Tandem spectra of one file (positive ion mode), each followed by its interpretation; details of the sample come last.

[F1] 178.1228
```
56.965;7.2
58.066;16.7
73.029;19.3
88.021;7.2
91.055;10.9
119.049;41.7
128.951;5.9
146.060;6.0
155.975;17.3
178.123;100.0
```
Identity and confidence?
Tentative composition C11H16NO+. (p = 0.57). Observed at 88 s.
Structure candidates for C11H16NO [M]+, most likely first: trimethyl(phenacyl)azanium, C[N+](C)(C)CC(=O)c1ccccc1 (0.17); (2-formylphenyl)methyl-trimethylazanium, C[N+](C)(C)Cc1ccccc1C=O (0.15); (3-formylphenyl)methyl-trimethylazanium, C[N+](C)(C)Cc1cccc(C=O)c1 (0.03); something else (0.65)
Fragment ions: 178.123 = C11H16NO+ (precursor); 119.049 = C8H7O+; 91.055 = C7H7+; 58.066 = C3H8N+

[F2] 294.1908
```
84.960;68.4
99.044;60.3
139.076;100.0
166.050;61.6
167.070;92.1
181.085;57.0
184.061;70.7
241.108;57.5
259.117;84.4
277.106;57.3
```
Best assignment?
Ion formula C13H28NO6+; adduct and structure open. A better scan would help confirm this. Observed at 89 s.

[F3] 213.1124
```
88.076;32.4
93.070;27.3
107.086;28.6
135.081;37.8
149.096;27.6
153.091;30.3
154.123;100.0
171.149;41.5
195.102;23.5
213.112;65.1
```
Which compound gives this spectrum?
Likely formula C11H16O4 ([M+H]+, ion C11H17O4+). (p = 0.77). Observed at 89 s.
Fragment ions: 213.112 = C11H17O4+ (precursor); 195.102 = C11H15O3+; 153.091 = C9H13O2+; 149.096 = C10H13O+; 135.081 = C9H11O+; 107.086 = C8H11+; 93.070 = C7H9+

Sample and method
Source given for the study: environmental samples
Mass spectrometer: Q Exactive
Study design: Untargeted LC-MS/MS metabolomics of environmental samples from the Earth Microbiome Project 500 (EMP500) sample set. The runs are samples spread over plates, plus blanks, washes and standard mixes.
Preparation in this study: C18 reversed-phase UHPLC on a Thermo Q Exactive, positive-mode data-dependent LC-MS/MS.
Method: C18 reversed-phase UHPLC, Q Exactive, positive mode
Data set: EMP 500 Metabolomics
MassIVE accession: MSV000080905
